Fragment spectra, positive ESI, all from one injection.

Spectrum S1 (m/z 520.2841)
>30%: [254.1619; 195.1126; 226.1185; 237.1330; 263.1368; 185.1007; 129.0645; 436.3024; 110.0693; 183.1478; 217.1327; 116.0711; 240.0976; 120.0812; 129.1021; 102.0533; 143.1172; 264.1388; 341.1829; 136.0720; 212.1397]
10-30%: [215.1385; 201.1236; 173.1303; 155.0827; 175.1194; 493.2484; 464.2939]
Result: By mass alone: 116.0711 C5H10NO2+, 102.0533 C4H8NO2+. Formula candidates: C23H42N3O10+ 0.09. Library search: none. Retention 230 s.

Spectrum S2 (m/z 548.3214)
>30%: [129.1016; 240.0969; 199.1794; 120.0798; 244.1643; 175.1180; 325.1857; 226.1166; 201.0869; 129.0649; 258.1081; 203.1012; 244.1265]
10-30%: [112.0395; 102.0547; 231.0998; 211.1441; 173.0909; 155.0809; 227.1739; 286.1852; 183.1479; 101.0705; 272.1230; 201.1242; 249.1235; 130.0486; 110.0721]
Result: By mass alone: 112.0395 C5H6NO2+, 102.0547 C4H8NO2+, 101.0705 C4H9N2O+. Formula: undetermined. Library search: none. Retention 219 s.

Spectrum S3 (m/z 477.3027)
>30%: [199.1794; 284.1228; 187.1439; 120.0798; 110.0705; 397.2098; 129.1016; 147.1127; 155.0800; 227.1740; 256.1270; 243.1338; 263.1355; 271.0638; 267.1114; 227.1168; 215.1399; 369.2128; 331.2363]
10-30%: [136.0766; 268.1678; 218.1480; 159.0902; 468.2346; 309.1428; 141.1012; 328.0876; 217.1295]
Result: Formula: undetermined. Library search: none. Retention 262 s.

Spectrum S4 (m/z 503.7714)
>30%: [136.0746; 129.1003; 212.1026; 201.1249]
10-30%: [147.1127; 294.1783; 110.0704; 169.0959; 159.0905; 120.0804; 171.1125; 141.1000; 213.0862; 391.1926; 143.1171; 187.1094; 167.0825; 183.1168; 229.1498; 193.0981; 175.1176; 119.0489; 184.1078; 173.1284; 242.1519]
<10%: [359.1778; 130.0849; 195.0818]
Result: Formula: undetermined. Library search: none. Retention 226 s.

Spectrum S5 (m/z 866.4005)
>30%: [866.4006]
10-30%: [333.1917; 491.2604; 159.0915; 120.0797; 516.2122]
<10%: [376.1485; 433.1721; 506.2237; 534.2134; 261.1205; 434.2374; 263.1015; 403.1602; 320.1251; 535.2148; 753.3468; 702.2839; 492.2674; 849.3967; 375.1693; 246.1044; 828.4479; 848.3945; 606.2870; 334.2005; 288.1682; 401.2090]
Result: Best ion formula, uncertain: C41H56N9O12+. Retention 255 s.
Peak formulas, by exact mass: 866.4006 C41H56N9O12+ (precursor); 848.3945 C41H54N9O11+; 753.3468 C37H49N6O11+; 159.0915 C10H11N2+

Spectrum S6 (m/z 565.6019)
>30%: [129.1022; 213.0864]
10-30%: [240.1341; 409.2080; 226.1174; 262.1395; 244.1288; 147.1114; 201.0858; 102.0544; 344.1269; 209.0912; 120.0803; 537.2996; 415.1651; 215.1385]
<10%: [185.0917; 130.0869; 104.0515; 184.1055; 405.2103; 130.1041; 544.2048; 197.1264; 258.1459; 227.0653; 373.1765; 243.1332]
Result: By mass alone: 147.1114 C6H15N2O2+, 130.0869 C6H12NO2+, 102.0544 C4H8NO2+. Formula: undetermined. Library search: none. Retention 236 s.

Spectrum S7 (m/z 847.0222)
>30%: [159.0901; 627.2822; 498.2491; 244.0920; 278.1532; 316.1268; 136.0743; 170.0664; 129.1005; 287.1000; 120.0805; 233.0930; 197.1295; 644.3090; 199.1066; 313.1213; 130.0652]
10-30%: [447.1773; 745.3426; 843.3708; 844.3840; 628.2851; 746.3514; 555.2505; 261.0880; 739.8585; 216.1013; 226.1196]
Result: By mass alone: 130.0652 C9H8N+. Formula: undetermined. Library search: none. Retention 253 s.

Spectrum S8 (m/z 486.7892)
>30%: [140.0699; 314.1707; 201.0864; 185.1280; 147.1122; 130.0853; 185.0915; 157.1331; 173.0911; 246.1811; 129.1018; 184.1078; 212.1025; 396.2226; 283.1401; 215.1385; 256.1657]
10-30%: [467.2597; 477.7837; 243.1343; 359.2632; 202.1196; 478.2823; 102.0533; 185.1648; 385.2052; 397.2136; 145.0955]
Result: By mass alone: 145.0955 C6H13N2O2+, 102.0533 C4H8NO2+. Formula: undetermined. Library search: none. Retention 243 s.

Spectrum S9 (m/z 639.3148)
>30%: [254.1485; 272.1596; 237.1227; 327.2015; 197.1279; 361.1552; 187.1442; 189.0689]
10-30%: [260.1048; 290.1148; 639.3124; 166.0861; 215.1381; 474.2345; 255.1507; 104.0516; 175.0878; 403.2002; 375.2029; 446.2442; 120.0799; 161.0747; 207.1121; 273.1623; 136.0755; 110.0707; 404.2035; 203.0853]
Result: C29H47N6O8S+; most likely C29H46N6O8S as [M+H]+. No structure assigned. Retention 260 s.
Peak formulas, by exact mass: 639.3124 C29H47N6O8S+ (precursor); 272.1596 C12H22N3O4+; 254.1485 C12H20N3O3+; 237.1227 C12H17N2O3+; 215.1381 C10H19N2O3+; 207.1121 C11H15N2O2+; 197.1279 C10H17N2O2+; 187.1442 C9H19N2O2+; 166.0861 C9H12NO2+; 161.0747 C6H13N2OS+; 136.0755 C8H10NO+; 110.0707 C5H8N3+; 104.0516 C4H10NS+

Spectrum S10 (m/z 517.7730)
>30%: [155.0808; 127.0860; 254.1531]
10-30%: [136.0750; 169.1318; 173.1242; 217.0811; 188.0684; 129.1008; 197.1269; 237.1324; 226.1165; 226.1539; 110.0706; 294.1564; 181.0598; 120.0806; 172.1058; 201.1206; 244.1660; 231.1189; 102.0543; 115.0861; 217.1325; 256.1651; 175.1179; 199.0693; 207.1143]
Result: By mass alone: 115.0861 C5H11N2O+, 102.0543 C4H8NO2+. Formula: undetermined. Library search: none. Retention 224 s.

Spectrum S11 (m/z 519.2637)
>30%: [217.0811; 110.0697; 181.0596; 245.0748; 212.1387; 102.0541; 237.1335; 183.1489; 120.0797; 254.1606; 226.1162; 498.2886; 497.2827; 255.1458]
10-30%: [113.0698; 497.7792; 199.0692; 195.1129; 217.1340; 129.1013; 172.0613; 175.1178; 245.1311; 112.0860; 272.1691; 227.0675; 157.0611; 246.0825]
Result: By mass alone: 102.0541 C4H8NO2+. Formula: undetermined. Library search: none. Retention 217 s.

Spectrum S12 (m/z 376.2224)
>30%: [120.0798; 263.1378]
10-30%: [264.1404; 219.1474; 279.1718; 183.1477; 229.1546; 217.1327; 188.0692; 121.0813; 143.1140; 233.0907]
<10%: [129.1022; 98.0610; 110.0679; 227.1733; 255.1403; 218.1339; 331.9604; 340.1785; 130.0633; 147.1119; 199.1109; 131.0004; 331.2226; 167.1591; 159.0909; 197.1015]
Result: Best ion formula, uncertain: C20H30N3O4+. Retention 248 s.
Peak formulas, by exact mass: 263.1378 C14H19N2O3+; 233.0907 C12H13N2O3+; 229.1546 C11H21N2O3+; 227.1733 C12H23N2O2+; 219.1474 C13H19N2O+; 217.1327 C13H17N2O+; 199.1109 C14H15O+; 188.0692 C11H10NO2+; 183.1477 C10H19N2O+; 159.0909 C10H11N2+; 147.1119 C6H15N2O2+; 130.0633 C9H8N+; 98.0610 C5H8NO+
Possible structures for C20H29N3O4 [M+H]+ (probability): Phe-Pro-Ile, CCC(C)C(NC(=O)C1CCCN1C(=O)C(N)Cc1ccccc1)C(=O)O 21%; Leu-Pro-Phe, CC(C)CC(N)C(=O)N1CCCC1C(=O)NC(Cc1ccccc1)C(=O)O 8%; Ile-Pro-Phe, CCC(C)C(N)C(=O)N1CCCC1C(=O)NC(Cc1ccccc1)C(=O)O 7%; Ile-Phe-Pro, CCC(C)C(N)C(=O)NC(Cc1ccccc1)C(=O)N1CCCC1C(=O)O 5%; not listed 59%

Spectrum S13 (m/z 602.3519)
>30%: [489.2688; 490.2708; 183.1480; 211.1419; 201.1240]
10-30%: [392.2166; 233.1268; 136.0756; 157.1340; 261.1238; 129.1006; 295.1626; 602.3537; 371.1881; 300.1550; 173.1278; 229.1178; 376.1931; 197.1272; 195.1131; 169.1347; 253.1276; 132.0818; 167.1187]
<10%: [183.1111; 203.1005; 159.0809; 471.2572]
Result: By mass alone: 167.1187 C9H15N2O+, 157.1340 C8H17N2O+. Formula: undetermined. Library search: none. Retention 267 s.

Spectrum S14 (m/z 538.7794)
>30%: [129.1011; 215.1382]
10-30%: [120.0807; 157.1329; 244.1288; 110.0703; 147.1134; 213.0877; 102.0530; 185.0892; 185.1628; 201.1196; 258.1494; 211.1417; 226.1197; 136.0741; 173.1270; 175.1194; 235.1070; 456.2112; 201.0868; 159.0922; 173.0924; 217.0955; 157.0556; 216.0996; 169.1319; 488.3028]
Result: Formula: undetermined. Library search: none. Retention 230 s.

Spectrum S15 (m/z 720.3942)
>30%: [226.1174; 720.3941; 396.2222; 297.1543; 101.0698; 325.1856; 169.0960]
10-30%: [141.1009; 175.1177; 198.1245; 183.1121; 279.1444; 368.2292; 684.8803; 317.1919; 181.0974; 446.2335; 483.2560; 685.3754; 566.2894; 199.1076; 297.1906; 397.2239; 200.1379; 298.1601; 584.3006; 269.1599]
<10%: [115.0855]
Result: By mass alone: 115.0855 C5H11N2O+, 101.0698 C4H9N2O+. Formula: undetermined. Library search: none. Retention 227 s.

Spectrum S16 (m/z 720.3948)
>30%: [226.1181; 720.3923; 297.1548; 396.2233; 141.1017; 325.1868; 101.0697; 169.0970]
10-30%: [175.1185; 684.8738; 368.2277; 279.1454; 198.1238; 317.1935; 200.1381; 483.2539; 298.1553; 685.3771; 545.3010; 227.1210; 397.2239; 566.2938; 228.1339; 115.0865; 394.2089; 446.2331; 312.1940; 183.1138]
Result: By mass alone: 115.0865 C5H11N2O+, 101.0697 C4H9N2O+. Formula: undetermined. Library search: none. Retention 228 s.

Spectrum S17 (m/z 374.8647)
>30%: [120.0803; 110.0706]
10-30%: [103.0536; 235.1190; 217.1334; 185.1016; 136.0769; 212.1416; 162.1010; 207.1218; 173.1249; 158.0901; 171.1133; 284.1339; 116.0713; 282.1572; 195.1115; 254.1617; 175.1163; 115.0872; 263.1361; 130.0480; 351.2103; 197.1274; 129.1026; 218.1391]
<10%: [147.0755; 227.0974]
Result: By mass alone: 116.0713 C5H10NO2+, 115.0872 C5H11N2O+, 103.0536 C8H7+. Formula: undetermined. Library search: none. Retention 231 s.

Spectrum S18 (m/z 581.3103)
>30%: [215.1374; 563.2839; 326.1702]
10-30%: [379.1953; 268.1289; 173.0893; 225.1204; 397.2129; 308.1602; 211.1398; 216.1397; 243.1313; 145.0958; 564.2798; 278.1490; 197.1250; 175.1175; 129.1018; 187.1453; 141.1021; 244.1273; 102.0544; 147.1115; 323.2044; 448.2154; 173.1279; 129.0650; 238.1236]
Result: Mass differences fit NH3 to 564.2798. By mass alone: 147.1115 C6H15N2O2+, 145.0958 C6H13N2O2+, 102.0544 C4H8NO2+. Formula: undetermined. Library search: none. Retention 221 s.

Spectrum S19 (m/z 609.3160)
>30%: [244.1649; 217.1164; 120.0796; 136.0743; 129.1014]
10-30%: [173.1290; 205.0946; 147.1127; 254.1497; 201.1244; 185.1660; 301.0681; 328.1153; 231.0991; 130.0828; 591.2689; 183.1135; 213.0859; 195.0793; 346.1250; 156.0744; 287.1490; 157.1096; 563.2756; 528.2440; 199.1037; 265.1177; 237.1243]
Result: Mass differences fit C2H6O to 563.2756. Formula: undetermined. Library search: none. Retention 263 s.

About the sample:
Organism: Mus musculus
Acquired on: maXis
Preparation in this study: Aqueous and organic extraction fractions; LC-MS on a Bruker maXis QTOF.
Extract: aqueous
Study: Mouse dataset
